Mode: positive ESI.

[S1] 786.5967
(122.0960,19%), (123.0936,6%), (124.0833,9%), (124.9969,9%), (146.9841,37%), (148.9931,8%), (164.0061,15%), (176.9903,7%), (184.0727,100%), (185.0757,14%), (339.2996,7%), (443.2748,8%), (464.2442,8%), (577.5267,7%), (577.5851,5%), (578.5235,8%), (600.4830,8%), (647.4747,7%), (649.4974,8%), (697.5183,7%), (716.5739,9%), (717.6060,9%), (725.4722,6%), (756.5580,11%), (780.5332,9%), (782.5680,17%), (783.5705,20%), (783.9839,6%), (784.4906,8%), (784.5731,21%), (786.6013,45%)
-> Tentative composition C44H85NO8P+. Likely class: Glycerophospholipids. (p = 0.75). Eluted at 3167 s.
Peak formulas, by exact mass: m/z 122.0960 C8H12N+ | m/z 146.9841 C4H4O4P+ | m/z 443.2748 C20H44O8P+ | m/z 464.2442 C21H39NO8P+ | m/z 577.5267 C34H74O4P+ | m/z 578.5235 C33H73NO4P+ | m/z 697.5183 C40H74O7P+ | m/z 756.5580 C42H79NO8P+ | m/z 786.6013 C44H85NO8P+ (precursor)

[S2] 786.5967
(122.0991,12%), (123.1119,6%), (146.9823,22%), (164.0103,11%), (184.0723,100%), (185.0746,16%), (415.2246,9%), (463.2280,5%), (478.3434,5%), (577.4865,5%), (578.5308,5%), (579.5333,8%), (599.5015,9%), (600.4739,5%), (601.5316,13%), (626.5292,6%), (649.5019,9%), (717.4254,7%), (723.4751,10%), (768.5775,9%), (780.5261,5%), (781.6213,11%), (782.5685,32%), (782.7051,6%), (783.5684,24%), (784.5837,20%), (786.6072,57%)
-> Likely formula C44H85NO8P ([M]+, ion C44H85NO8P+). Eluted at 3135 s.

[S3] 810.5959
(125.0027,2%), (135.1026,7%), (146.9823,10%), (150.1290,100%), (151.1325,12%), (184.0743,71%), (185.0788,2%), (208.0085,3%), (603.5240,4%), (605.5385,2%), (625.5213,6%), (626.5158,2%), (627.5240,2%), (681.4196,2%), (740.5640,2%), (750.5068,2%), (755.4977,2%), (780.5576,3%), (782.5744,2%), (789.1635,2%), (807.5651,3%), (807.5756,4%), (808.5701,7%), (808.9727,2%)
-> Likely the lipid PC 38:4 (C46H84NO8P, [M+H]+). (p = 0.81). Eluted at 3149 s.
Peak formulas, by exact mass: m/z 135.1026 C6H15O3+ | m/z 150.1290 C10H16N+

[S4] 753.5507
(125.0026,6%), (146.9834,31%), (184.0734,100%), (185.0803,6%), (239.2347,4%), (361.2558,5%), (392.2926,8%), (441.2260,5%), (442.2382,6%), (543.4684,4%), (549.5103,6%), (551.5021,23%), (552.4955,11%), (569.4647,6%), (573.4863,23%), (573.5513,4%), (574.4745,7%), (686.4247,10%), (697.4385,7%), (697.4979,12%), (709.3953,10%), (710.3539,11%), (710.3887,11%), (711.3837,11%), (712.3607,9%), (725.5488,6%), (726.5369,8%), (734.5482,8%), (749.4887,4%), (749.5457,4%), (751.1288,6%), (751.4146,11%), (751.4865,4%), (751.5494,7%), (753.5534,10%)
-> Tentatively the lipid SM 37:5;O3 (C42H77N2O7P, [M+H]+). (p = 0.58). Eluted at 3137 s.
Peak formulas, by exact mass: m/z 146.9834 C4H4O4P+ | m/z 185.0803 C9H13O4+ | m/z 239.2347 C16H31O+ | m/z 442.2382 C22H37NO6P+ | m/z 697.4979 C38H70N2O7P+ | m/z 726.5369 C41H77NO7P+ | m/z 753.5534 C42H78N2O7P+ (precursor)

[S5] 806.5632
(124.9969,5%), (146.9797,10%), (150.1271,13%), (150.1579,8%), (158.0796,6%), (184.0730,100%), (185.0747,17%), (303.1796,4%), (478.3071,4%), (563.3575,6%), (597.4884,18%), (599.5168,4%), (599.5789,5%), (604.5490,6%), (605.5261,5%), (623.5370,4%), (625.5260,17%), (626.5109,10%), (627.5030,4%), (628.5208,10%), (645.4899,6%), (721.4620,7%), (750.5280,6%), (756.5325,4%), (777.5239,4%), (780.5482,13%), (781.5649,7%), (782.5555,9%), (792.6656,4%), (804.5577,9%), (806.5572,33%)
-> Likely formula C46H80NO8P ([M+H]+, ion C46H81NO8P+). Likely class: Glycerophospholipids. (p = 0.83). Eluted at 3128 s.
Peak formulas, by exact mass: m/z 150.1271 C10H16N+ | m/z 158.0796 C7H12NO3+ | m/z 599.5789 C41H75O2+ | m/z 756.5325 C45H75NO6P+ | m/z 780.5482 C44H79NO8P+

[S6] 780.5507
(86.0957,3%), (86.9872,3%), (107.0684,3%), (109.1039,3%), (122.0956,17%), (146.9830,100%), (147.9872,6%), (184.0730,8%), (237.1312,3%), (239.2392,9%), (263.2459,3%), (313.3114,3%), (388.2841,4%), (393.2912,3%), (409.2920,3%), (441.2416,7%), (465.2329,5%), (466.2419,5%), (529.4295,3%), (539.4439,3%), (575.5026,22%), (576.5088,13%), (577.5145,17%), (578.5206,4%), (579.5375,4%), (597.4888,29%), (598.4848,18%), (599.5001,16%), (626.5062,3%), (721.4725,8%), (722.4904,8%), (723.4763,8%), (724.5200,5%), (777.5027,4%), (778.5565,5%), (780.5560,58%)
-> Likely formula C42H80NO8P ([M+Na]+, ion C42H80NNaO8P+). (p = 0.71). Eluted at 3197 s.
Peak formulas, by exact mass: m/z 239.2392 C16H31O+ | m/z 721.4725 C39H71NaO8P+ | m/z 780.5560 C42H80NNaO8P+ (precursor)

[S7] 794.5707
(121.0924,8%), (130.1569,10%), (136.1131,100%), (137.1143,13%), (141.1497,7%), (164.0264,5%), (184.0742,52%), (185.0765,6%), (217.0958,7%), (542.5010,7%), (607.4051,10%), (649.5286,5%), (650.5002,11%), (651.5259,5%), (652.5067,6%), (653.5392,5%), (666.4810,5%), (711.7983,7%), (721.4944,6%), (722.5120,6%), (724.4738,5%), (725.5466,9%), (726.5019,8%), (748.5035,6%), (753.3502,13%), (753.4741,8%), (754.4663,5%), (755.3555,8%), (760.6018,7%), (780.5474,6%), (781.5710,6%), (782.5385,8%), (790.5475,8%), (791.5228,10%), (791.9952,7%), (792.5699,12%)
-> Tentative composition C45H81NO8P+. (p = 0.68). Eluted at 3188 s.
Peak formulas, by exact mass: m/z 136.1131 C9H14N+ | m/z 652.5067 C38H71NO5P+ | m/z 666.4810 C38H69NO6P+ | m/z 722.5120 C41H73NO7P+ | m/z 725.5466 C42H78O7P+ | m/z 726.5019 C40H73NO8P+ | m/z 780.5474 C44H79NO8P+

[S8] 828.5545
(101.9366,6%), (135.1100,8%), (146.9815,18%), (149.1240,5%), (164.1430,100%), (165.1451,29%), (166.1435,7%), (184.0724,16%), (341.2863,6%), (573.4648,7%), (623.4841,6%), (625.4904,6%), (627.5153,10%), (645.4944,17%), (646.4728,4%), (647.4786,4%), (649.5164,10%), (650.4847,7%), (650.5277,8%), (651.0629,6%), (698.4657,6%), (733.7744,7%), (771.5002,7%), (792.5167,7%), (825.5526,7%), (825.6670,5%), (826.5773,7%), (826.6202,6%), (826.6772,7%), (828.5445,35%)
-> Tentatively the lipid PC 40:8;O (C48H80NO9P, [M+H-H2O]+). (p = 0.58). Eluted at 3185 s.
Peak formulas, by exact mass: m/z 164.1430 C11H18N+ | m/z 341.2863 C24H37O+ | m/z 771.5002 C45H72O8P+

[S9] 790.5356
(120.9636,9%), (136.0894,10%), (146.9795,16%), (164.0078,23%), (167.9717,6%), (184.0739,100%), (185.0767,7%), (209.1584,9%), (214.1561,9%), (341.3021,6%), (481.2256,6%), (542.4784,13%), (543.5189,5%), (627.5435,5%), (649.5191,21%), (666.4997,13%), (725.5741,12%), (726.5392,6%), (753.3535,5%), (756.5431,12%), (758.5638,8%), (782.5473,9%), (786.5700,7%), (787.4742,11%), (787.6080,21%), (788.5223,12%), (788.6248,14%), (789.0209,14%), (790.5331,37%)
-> Tentative composition C45H77NO8P+. (p = 0.75). Eluted at 3047 s.
Peak formulas, by exact mass: m/z 341.3021 C21H41O3+ | m/z 543.5189 C37H67O2+ | m/z 649.5191 C43H69O4+ | m/z 790.5331 C45H77NO8P+ (precursor)

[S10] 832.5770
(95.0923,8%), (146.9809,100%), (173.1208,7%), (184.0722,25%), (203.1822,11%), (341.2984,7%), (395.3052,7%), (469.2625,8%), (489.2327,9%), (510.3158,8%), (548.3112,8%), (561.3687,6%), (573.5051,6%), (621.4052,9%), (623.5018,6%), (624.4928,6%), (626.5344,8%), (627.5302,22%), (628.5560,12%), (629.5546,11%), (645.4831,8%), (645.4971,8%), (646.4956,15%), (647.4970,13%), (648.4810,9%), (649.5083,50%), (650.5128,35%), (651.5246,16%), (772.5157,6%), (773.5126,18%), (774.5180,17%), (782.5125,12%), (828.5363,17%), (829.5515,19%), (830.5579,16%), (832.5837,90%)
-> Tentative composition C48H83NO8P+. (p = 0.58). Eluted at 3061 s.
Peak formulas, by exact mass: m/z 510.3158 C24H49NO8P+ | m/z 548.3112 C30H47NO6P+ | m/z 561.3687 C33H54O5P+ | m/z 629.5546 C41H73O4+ | m/z 645.4831 C36H70O7P+ | m/z 646.4956 C39H69NO4P+ | m/z 773.5126 C45H74O8P+ | m/z 832.5837 C48H83NO8P+ (precursor)

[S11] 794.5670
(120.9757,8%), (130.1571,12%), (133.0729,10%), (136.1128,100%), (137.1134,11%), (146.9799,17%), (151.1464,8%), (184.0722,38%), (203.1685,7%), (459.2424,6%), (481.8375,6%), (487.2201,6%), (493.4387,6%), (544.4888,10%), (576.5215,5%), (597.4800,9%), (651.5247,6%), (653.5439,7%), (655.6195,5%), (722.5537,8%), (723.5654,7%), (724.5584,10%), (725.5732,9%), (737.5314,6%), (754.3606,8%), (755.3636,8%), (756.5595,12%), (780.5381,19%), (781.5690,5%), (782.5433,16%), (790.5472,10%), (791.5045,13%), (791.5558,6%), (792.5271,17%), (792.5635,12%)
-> Tentative composition C45H81NO8P+. (p = 0.55). Eluted at 3222 s.
Peak formulas, by exact mass: m/z 136.1128 C9H14N+ | m/z 151.1464 C11H19+ | m/z 723.5654 C43H80O6P+ | m/z 756.5595 C42H79NO8P+

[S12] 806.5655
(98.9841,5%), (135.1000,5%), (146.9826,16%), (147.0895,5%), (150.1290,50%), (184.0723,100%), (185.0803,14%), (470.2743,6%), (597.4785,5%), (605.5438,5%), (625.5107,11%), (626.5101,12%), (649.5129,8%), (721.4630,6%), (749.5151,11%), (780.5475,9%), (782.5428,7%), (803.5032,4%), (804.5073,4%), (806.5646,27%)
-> Likely formula C46H80NO8P ([M+H]+, ion C46H81NO8P+). (p = 0.75). Eluted at 3165 s.
Peak formulas, by exact mass: m/z 98.9841 H4O4P+ | m/z 135.1000 C6H15O3+ | m/z 146.9826 C4H4O4P+ | m/z 150.1290 C10H16N+ | m/z 185.0803 C9H13O4+ | m/z 749.5151 C43H74O8P+ | m/z 780.5475 C44H79NO8P+ | m/z 806.5646 C46H81NO8P+ (precursor)

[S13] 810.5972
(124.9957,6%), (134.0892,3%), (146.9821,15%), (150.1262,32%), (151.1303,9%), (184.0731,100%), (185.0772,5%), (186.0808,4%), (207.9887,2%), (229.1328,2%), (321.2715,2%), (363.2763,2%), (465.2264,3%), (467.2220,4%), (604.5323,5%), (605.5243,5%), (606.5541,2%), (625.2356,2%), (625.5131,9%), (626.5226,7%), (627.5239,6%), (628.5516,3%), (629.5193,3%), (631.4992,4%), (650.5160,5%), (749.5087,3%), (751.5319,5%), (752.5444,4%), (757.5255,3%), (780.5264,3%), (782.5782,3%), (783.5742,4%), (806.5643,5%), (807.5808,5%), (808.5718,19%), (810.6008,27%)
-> Likely formula C46H84NO8P ([M+H]+, ion C46H85NO8P+). Likely class: Glycerophospholipids. (p = 0.87). Eluted at 3068 s.
Peak formulas, by exact mass: m/z 150.1262 C10H16N+ | m/z 604.5323 C38H70NO4+ | m/z 605.5243 C35H74O5P+ | m/z 626.5226 C37H73NO4P+ | m/z 650.5160 C35H73NO7P+ | m/z 751.5319 C43H76O8P+ | m/z 810.6008 C46H85NO8P+ (precursor)

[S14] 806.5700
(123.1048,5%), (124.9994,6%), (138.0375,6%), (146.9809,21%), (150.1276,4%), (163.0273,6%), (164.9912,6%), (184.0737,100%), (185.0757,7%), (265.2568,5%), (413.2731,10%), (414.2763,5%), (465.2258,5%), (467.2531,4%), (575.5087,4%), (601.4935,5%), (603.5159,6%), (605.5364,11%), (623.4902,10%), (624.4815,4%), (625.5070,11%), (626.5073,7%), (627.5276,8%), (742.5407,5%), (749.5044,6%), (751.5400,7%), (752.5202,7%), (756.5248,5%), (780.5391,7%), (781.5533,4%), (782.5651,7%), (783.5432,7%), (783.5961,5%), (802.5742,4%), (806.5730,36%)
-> Likely formula C46H80NO8P ([M+H]+, ion C46H81NO8P+). Likely class: Glycerophospholipids. (p = 0.82). Eluted at 3057 s.
Peak formulas, by exact mass: m/z 124.9994 C2H6O4P+ | m/z 150.1276 C10H16N+ | m/z 467.2531 C25H40O6P+ | m/z 575.5087 C37H67O4+ | m/z 601.4935 C35H70O5P+ | m/z 742.5407 C41H77NO8P+ | m/z 749.5044 C43H74O8P+ | m/z 752.5202 C42H75NO8P+ | m/z 756.5248 C45H75NO6P+ | m/z 806.5730 C46H81NO8P+ (precursor)

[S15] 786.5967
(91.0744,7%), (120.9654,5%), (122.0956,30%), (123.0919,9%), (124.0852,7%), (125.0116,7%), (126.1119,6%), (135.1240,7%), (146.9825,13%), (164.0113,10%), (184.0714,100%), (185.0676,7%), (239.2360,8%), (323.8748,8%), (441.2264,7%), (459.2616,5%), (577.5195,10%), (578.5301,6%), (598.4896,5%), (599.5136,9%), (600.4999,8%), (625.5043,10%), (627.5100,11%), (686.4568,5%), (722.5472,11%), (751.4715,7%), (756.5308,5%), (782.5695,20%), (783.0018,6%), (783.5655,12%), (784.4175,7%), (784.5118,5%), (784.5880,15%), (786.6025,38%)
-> Tentative composition C44H85NO8P+. (p = 0.75). Eluted at 3197 s.
Peak formulas, by exact mass: m/z 91.0744 C4H11O2+ | m/z 122.0956 C8H12N+ | m/z 146.9825 C4H4O4P+ | m/z 164.0113 C4H7NO4P+ | m/z 239.2360 C16H31O+ | m/z 577.5195 C37H69O4+ | m/z 578.5301 C33H73NO4P+ | m/z 598.4896 C35H69NO4P+ | m/z 599.5136 C36H72O4P+ | m/z 627.5100 C37H72O5P+ | m/z 722.5472 C42H77NO6P+ | m/z 786.6025 C44H85NO8P+ (precursor)

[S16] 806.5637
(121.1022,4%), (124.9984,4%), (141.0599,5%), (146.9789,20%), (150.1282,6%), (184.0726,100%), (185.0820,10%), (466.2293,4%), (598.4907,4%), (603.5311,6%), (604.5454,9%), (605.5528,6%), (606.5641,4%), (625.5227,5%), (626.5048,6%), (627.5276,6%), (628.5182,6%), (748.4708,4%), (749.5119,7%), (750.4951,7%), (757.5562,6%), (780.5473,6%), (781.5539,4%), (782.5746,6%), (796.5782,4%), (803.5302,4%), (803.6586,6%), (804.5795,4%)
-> Likely the lipid PC 38:6 (C46H80NO8P, [M+H]+). (p = 0.75). Eluted at 3093 s.
Peak formulas, by exact mass: m/z 121.1022 C9H13+ | m/z 150.1282 C10H16N+ | m/z 185.0820 C9H13O4+ | m/z 605.5528 C39H73O4+ | m/z 749.5119 C43H74O8P+ | m/z 780.5473 C44H79NO8P+

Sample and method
Source: Homo sapiens
Acquired on: maXis
Study design: Metabolomics of human cystic fibrosis lung tissue samples analysed by mass spectrometry.
Run details: method: maXis instrument; clinical group: cystic fibrosis; material: lung tissue
Study: CysticFibrosis LungTissue
Accession: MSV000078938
